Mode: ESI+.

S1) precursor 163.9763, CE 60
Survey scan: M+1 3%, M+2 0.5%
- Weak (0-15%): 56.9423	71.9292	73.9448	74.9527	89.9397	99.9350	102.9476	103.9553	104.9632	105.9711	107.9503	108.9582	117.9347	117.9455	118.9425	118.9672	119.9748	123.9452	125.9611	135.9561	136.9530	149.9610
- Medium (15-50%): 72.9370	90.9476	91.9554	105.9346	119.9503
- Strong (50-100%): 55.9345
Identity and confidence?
Reads as inorganic or metal-containing ion. Confidence 0.80. RT = 5.0 min

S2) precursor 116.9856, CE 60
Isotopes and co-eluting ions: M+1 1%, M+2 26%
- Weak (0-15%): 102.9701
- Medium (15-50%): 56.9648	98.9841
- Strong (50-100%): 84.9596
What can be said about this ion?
Reads as inorganic or metal-containing ion. Confidence 0.80. RT = 5.1 min

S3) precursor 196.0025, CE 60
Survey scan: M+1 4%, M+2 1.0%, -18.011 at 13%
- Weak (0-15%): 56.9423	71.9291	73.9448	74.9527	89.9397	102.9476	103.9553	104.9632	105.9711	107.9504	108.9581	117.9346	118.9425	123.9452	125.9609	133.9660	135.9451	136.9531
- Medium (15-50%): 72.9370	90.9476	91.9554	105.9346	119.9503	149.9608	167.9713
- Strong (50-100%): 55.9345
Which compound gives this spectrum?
Reads as inorganic or metal-containing ion. Confidence 0.80. RT = 5.1 min

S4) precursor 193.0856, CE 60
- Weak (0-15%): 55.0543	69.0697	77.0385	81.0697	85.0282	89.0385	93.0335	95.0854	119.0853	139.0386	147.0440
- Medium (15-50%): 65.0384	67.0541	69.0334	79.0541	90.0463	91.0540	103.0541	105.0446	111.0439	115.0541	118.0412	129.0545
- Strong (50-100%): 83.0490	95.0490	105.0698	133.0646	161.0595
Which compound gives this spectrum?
Likely Sinapyl alcohol, COc1cc(C=CCO)cc(OC)c1O (C11H14O4, [M+H-H2O]+). Confidence 0.80. The spectrum may be mixed. RT = 5.1 min.
Fragment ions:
  55.0543 = C4H7+
  65.0384 = C5H5+
  67.0541 = C5H7+
  69.0334 = C4H5O+
  69.0697 = C5H9+
  77.0385 = C6H5+ phenyl
  79.0541 = C6H7+
  81.0697 = C6H9+
  83.0490 = C5H7O+
  85.0282 = C4H5O2+
  89.0385 = C7H5+
  90.0463 = C7H6+•
  91.0540 = C7H7+ benzyl/tropylium
  93.0335 = C6H5O+
  95.0490 = C6H7O+ (loss of C5H6O2)
  95.0854 = C7H11+ (loss of C4H2O3)
  103.0541 = C8H7+ (loss of C3H6O3)
  105.0698 = C8H9+ (loss of C3H4O3)
  111.0439 = C6H7O2+ (loss of C5H6O)
  115.0541 = C9H7+ (loss of C2H6O3)
  118.0412 = C8H6O+•
  119.0853 = C9H11+ (loss of C2H2O3)
  129.0545 = C6H9O3+ (loss of C5H4)
  133.0646 = C9H9O+ (loss of C2H4O2)
  139.0386 = C7H7O3+ (loss of C4H6)
  147.0440 = C9H7O2+ (loss of C2H6O)
  161.0595 = C10H9O2+ (loss of CH4O)
Structure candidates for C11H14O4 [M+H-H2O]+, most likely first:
  Sinapyl alcohol, COc1cc(C=CCO)cc(OC)c1O (0.80)
  not listed (0.20)

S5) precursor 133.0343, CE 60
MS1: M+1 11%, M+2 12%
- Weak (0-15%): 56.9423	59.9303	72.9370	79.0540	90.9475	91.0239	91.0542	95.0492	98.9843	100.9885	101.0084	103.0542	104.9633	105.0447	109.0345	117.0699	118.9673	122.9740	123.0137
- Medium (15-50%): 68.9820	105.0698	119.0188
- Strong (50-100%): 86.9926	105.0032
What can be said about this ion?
Probably not a sample metabolite as such: magnesium adduct ion, MgC3H9O4+. Confidence 0.97. RT = 5.1 min

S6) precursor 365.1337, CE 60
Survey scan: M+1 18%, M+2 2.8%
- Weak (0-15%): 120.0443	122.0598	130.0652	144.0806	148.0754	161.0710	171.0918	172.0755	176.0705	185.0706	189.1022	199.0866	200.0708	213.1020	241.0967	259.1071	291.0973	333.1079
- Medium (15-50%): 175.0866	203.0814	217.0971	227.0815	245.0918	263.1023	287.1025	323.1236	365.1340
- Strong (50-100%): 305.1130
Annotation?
Ion C17H21N2O7+, likely [M+H]+ of C17H20N2O7; structure open. Confidence 0.85. RT = 5.2 min.
Fragment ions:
  120.0443 = C7H6NO+
  122.0598 = C7H8NO+
  130.0652 = C9H8N+
  144.0806 = C10H10N+
  148.0754 = C9H10NO+
  161.0710 = C9H9N2O+
  171.0918 = C11H11N2+
  172.0755 = C11H10NO+
  175.0866 = C10H11N2O+
  176.0705 = C10H10NO2+
  185.0706 = C11H9N2O+
  189.1022 = C11H13N2O+
  199.0866 = C12H11N2O+
  200.0708 = C12H10NO2+
  203.0814 = C11H11N2O2+
  213.1020 = C13H13N2O+
  217.0971 = C12H13N2O2+
  227.0815 = C13H11N2O2+
  241.0967 = C14H13N2O2+
  245.0918 = C13H13N2O3+
  259.1071 = C14H15N2O3+
  263.1023 = C13H15N2O4+
  287.1025 = C15H15N2O4+ (loss of C2H6O3)
  291.0973 = C14H15N2O5+ (loss of C3H6O2)
  305.1130 = C15H17N2O5+ (loss of C2H4O2)
  323.1236 = C15H19N2O6+ (loss of C2H2O)
  333.1079 = C16H17N2O6+ (loss of CH4O)
  365.1340 = C17H21N2O7+ (precursor)

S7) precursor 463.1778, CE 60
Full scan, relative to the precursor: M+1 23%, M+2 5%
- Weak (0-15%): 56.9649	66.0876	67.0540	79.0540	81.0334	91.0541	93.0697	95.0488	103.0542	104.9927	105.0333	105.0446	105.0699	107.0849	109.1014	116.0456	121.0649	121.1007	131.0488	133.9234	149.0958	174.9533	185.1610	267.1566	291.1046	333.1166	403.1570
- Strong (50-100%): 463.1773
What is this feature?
Ion C18H32NaO12+, likely [M+Na]+ of C18H32O12; structure open. This scan alone may not settle the call. Confidence 0.91. RT = 5.2 min.
Fragment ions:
  67.0540 = C5H7+
  79.0540 = C6H7+
  81.0334 = C5H5O+
  91.0541 = C7H7+
  93.0697 = C7H9+
  95.0488 = C6H7O+
  103.0542 = C8H7+
  105.0333 = C7H5O+
  105.0699 = C8H9+
  107.0849 = C8H11+
  109.1014 = C8H13+
  121.0649 = C8H9O+
  121.1007 = C9H13+
  131.0488 = C9H7O+
  149.0958 = C10H13O+
  267.1566 = C13H24NaO4+
  291.1046 = C10H20NaO8+
  403.1570 = C16H28NaO10+ (loss of C2H4O2)
  463.1773 = C18H32NaO12+ (precursor)

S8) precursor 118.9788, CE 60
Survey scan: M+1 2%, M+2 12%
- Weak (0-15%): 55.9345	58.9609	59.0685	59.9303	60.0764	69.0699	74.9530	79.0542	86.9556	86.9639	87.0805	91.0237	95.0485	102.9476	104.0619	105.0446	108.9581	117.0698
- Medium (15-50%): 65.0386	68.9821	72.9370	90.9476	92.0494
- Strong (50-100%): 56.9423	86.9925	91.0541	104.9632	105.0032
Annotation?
Neutral losses: C2H4 to 90.9476, C2H6O to 72.9370. RT = 5.2 min

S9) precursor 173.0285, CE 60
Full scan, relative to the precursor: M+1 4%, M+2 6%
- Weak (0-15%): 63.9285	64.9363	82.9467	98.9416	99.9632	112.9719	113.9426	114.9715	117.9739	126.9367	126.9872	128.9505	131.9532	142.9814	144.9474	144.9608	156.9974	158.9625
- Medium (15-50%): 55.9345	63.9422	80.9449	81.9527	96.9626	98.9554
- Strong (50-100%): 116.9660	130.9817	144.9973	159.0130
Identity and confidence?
Reads as inorganic or metal-containing ion. Confidence 0.80. RT = 5.2 min

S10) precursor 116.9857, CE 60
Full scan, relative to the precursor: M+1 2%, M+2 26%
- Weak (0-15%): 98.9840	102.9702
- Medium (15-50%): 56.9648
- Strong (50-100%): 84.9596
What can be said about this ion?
Reads as inorganic or metal-containing ion. Confidence 0.80. RT = 5.2 min

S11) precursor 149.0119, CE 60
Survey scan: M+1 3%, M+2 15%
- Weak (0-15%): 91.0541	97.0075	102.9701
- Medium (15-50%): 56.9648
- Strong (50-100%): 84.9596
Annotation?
Probably not a sample metabolite as such: calcium adduct ion, CaC3H9O4+. Confidence 0.96. RT = 5.2 min

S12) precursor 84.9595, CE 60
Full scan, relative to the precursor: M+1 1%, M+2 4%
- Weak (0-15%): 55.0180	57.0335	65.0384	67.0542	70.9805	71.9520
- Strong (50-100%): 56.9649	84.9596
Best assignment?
Reads as inorganic or metal-containing ion. Confidence 0.80. RT = 5.2 min

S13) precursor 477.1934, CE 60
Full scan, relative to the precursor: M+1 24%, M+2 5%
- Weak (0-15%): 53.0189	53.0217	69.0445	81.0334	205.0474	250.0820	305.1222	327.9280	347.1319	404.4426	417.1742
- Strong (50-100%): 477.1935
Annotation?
By mass alone: 81.0334 C5H5O+, 69.0445 C3H5N2+. RT = 5.3 min

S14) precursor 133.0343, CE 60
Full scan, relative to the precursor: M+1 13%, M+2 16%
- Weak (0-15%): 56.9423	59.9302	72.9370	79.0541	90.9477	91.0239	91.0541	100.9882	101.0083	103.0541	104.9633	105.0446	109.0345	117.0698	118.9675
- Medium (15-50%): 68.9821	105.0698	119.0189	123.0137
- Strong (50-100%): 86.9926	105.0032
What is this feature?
Probably not a sample metabolite as such: magnesium adduct ion, MgC3H9O4+. Confidence 0.97. RT = 5.3 min

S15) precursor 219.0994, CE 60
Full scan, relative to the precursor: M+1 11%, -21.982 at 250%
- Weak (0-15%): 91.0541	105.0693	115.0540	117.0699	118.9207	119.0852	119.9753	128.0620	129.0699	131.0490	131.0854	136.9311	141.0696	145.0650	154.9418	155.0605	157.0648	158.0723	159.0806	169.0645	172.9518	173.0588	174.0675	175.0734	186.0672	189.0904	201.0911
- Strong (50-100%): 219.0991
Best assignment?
Best ion formula, uncertain: C11H16NaO3+. This ion alone may not settle the call. RT = 5.3 min

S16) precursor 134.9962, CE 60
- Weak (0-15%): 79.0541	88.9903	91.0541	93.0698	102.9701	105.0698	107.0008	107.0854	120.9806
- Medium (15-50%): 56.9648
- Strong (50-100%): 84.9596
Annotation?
Probably not a sample metabolite as such: calcium adduct ion, CaC2H7O4+. Confidence 0.78. The spectrum may be mixed. RT = 5.3 min

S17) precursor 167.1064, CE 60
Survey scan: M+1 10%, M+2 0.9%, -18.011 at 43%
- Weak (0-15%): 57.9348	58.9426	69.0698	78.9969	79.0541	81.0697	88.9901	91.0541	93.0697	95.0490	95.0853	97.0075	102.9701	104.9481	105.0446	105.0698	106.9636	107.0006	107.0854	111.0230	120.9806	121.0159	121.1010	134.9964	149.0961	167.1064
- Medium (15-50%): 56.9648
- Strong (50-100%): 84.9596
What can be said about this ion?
Ion C10H15O2+, likely [M+H]+ of C10H14O2; structure open. Some main peaks are unassigned, so the spectrum may be mixed. RT = 5.3 min

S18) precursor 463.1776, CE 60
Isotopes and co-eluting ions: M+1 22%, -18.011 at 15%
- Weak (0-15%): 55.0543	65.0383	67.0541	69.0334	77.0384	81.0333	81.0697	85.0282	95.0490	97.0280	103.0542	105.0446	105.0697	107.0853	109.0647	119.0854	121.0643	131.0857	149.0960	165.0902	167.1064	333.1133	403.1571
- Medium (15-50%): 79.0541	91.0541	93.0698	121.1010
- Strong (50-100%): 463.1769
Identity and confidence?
Ion C18H32NaO12+, likely [M+Na]+ of C18H32O12; structure open. This scan alone may not settle the call. Confidence 0.91. RT = 5.3 min.
Fragment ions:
  55.0543 = C4H7+
  65.0383 = C5H5+
  67.0541 = C5H7+
  69.0334 = C4H5O+
  77.0384 = C6H5+
  79.0541 = C6H7+
  81.0333 = C5H5O+
  81.0697 = C6H9+
  85.0282 = C4H5O2+
  91.0541 = C7H7+
  93.0698 = C7H9+
  95.0490 = C6H7O+
  97.0280 = C5H5O2+
  103.0542 = C8H7+
  105.0697 = C8H9+
  107.0853 = C8H11+
  109.0647 = C7H9O+
  119.0854 = C9H11+
  121.0643 = C8H9O+
  121.1010 = C9H13+
  131.0857 = C10H11+
  149.0960 = C10H13O+
  165.0902 = C10H13O2+
  167.1064 = C10H15O2+
  403.1571 = C16H28NaO10+ (loss of C2H4O2)
  463.1769 = C18H32NaO12+ (precursor)

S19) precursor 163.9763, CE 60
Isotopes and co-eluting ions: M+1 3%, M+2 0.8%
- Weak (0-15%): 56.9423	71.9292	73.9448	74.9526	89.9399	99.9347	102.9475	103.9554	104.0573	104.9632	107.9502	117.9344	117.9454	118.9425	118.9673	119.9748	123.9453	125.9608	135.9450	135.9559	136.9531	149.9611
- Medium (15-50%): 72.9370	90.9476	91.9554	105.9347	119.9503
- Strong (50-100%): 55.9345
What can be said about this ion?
Reads as inorganic or metal-containing ion. Confidence 0.80. RT = 5.3 min

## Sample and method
Acquired on: Thermo Q Exactive Orbitrap
Sample: run type: pooled QC; method: positive mode; material: Plant; chromatography: Reversed phase; ACQUITY UPLC BEH C18 (100 x 2.1mm,1.7um)
Study: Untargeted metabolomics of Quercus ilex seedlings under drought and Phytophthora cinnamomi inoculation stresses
